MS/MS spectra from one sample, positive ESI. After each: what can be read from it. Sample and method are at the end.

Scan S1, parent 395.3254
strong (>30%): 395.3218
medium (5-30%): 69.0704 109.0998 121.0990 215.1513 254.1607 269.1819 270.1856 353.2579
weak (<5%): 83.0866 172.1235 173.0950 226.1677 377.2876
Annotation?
Low-mass fragments fit 69.0704 C5H9+. Retention 601 s.

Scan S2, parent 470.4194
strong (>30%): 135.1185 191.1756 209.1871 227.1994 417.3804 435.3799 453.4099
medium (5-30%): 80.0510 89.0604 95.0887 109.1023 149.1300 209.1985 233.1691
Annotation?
Ion formula probably C28H56NO4+. This scan alone may not settle the call. Retention 601 s.

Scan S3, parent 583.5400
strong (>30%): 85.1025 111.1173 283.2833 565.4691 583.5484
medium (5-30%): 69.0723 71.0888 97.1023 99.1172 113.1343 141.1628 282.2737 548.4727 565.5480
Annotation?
Low-mass fragments fit 141.1628 C10H21+, 111.1173 C8H15+, 99.1172 C7H15+. Retention 601 s.

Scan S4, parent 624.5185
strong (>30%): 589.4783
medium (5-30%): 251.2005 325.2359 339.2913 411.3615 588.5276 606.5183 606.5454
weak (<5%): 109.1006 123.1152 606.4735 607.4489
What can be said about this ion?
Ion formula probably C37H70NO6+. Retention 601 s.
Fragment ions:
  109.1006 C8H13+
  251.2005 C16H27O2+
  325.2359 C19H33O4+
  589.4783 C37H65O5+ loss of H2O + NH3

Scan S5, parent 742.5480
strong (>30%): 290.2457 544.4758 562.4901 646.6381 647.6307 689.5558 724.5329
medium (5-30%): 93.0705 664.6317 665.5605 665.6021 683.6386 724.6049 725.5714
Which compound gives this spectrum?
Ion formula probably C41H76NO10+. Retention 602 s.

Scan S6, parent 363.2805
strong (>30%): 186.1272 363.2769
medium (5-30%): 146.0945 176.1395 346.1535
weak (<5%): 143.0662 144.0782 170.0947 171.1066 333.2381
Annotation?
Ion C25H35N2+, likely [M+H]+ of C25H34N2; structure open. This scan alone may not settle the call. Confidence 0.91. Retention 602 s.
Fragment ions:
  186.1272 C13H16N+
  363.2769 C25H35N2+ precursor
Possible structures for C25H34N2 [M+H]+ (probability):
  Bis(2,6-diisopropylphenyl)carbodiimide, CC(C)c1cccc(C(C)C)c1N=C=Nc1c(C(C)C)cccc1C(C)C, p=0.35
  other, p=0.65

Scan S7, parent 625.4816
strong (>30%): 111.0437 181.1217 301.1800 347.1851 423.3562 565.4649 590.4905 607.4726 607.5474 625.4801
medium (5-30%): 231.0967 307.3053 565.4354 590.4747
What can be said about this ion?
Ion formula probably C40H65O5+. Confidence 0.60. Retention 603 s.
Fragment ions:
  111.0437 C6H7O2+
  181.1217 C11H17O2+
  301.1800 C19H25O3+
  347.1851 C20H27O5+
  565.4649 C38H61O3+ loss of C2H4O2
  607.4726 C40H63O4+ loss of H2O
  625.4801 C40H65O5+ precursor

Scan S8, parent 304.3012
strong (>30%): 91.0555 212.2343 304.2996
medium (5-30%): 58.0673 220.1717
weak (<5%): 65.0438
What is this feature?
Ion formula probably C21H38N+. This scan alone may not settle the call. Retention 603 s.

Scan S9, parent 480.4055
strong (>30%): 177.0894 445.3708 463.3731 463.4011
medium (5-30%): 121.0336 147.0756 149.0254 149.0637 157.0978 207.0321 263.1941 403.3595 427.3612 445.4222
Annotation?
Ion formula probably C29H54NO4+. This scan alone may not settle the call. Retention 603 s.

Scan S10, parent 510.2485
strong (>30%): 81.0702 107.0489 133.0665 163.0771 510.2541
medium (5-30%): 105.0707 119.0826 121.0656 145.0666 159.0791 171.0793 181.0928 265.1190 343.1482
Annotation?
Low-mass fragments fit 121.0656 C8H9O+, 105.0707 C8H9+, 81.0702 C6H9+. Retention 604 s.

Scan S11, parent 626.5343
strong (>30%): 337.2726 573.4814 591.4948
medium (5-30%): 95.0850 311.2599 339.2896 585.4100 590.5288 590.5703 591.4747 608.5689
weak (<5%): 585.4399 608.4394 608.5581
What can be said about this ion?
Ion formula probably C37H72NO6+. This scan alone may not settle the call. Some main peaks are unassigned, so the spectrum may be mixed. Retention 604 s.

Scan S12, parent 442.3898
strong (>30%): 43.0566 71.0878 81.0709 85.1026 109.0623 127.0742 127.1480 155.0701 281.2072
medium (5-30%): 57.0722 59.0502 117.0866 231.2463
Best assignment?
Ion formula probably C26H52NO4+. This ion alone may not settle the call. Retention 605 s.

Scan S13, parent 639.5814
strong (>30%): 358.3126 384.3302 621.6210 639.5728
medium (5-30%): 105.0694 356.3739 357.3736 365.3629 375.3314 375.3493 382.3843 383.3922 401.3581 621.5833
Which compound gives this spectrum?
Low-mass fragments fit 105.0694 C8H9+. Retention 605 s.

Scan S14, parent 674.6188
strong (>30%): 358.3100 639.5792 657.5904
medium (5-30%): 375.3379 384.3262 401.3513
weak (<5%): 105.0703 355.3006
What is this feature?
Ion formula probably C42H80N3O3+. This ion alone may not settle the call. Confidence 0.80. Retention 605 s.
Fragment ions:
  105.0703 C8H9+
  355.3006 C25H39O+
  358.3100 C24H40NO+
  375.3379 C24H43N2O+
  401.3513 C26H45N2O+
  639.5792 C42H75N2O2+ loss of H2O + NH3
  657.5904 C42H77N2O3+ loss of NH3

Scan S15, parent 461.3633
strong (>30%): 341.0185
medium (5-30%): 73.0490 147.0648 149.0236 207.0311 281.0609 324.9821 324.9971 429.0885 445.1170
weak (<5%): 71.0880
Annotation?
Reads as siloxane background ion. Confidence 0.95. Retention 606 s.

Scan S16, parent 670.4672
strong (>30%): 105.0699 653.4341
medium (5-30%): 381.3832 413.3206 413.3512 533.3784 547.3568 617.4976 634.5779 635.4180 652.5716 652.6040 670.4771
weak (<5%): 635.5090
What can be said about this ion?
Ion formula probably C40H64NO7+. This scan alone may not settle the call. Retention 606 s.

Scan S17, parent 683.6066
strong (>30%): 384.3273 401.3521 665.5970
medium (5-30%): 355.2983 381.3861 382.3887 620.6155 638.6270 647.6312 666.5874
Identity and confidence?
Candidate ion formulas, none certain: C44H79N2O3+, score 0.51. The first would be C44H78N2O3 as [M+H]+. If C44H79N2O3+: fragment formulas: 665.5970 C44H77N2O2+, 401.3521 C26H45N2O+, 384.3273 C26H42NO+, 381.3861 C24H49N2O+, 355.2983 C25H39O+. Losses from the precursor: H2O to 665.5970. Retention 606 s.

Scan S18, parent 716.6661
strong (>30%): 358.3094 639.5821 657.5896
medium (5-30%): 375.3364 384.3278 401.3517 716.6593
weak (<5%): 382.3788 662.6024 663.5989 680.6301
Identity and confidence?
Candidate ion formulas, none certain: C45H86N3O3+, score 0.47. Losses from the precursor: C3H9N to 657.5896. Retention 606 s.

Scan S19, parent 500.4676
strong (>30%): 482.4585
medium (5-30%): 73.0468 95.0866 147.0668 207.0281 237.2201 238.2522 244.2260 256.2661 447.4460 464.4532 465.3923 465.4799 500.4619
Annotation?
Ion C30H62NO4+, likely [M+H]+ of C30H61NO4; structure open. This scan alone may not settle the call. Confidence 0.90. Retention 606 s.
Fragment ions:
  237.2201 C16H29O+
  238.2522 C16H32N+
  244.2260 C14H30NO2+
  482.4585 C30H60NO3+ loss of H2O
  500.4619 C30H62NO4+ precursor

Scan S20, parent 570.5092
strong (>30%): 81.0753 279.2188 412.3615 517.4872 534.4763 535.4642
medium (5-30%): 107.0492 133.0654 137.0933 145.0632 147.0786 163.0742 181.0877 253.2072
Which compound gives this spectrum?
Ion formula probably C34H68NO5+. Retention 606 s.

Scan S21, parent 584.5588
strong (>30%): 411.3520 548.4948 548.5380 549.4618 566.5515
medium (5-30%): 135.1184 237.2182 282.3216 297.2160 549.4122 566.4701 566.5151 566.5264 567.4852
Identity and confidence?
Tentatively the lipid Cer 36:0;O3 (C36H73NO4, [M+H]+). Some main peaks are unassigned, so the spectrum may be mixed. Retention 606 s.

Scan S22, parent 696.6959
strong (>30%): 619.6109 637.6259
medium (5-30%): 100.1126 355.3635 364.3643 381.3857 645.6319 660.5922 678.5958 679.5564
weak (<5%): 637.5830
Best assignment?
Reads as inorganic or metal-containing ion. Confidence 0.80. Retention 607 s.

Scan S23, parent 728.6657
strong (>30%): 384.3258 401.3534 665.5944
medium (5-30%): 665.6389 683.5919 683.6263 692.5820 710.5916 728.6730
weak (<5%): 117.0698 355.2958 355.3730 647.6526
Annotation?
Candidate ion formulas, none certain: C46H86N3O3+, score 0.43. Retention 607 s.

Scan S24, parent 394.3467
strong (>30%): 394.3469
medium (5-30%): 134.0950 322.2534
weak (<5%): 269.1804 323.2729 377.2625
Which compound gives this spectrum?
Ion formula C28H44N+; adduct and structure open. This scan alone may not settle the call. Retention 608 s.

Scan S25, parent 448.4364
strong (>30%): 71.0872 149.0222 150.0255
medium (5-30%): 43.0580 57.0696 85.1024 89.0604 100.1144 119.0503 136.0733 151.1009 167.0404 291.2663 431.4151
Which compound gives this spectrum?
Low-mass fragments fit 89.0604 C4H9O2+, 57.0696 C4H9+. Possible markers: 89.0604 (polyethylene glycol unit). Retention 608 s.

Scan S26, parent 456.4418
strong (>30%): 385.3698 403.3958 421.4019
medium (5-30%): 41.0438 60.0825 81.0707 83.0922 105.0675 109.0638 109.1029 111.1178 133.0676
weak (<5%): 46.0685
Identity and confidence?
Ion formula probably C28H58NO3+. Confidence 0.84. Retention 608 s.
Fragment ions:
  81.0707 C6H9+
  109.0638 C7H9O+
  111.1178 C8H15+
  403.3958 C28H51O+ loss of 2 H2O + NH3
  421.4019 C28H53O2+ loss of H2O + NH3

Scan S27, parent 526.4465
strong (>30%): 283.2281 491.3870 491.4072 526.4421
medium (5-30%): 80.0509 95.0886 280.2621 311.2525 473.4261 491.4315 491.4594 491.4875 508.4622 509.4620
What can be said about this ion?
Ion formula probably C31H60NO5+. Retention 608 s.

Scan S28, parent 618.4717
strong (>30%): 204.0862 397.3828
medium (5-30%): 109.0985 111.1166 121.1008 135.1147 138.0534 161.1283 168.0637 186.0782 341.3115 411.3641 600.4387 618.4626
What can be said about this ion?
Ion C37H64NO6+, likely [M+H]+ of C37H63NO6; structure open. Confidence 0.82. Retention 608 s.
Fragment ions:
  111.1166 C8H15+
  121.1008 C9H13+
  204.0862 C8H14NO5+
  397.3828 C29H49+
  411.3641 C29H47O+
  600.4387 C37H60O6+•

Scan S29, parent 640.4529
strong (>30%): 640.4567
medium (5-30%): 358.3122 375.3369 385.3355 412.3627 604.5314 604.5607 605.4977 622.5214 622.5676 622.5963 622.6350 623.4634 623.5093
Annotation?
Ion formula probably C37H63NNaO6+. This ion alone may not settle the call. Retention 609 s.

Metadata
Source given for the study: unidentified soil organisms
Mass spectrometer: TripleTOF 5600
Sample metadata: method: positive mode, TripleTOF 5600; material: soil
Study: Nitrogen deposition soil samples
Keywords: untargeted soil metabolomics
MassIVE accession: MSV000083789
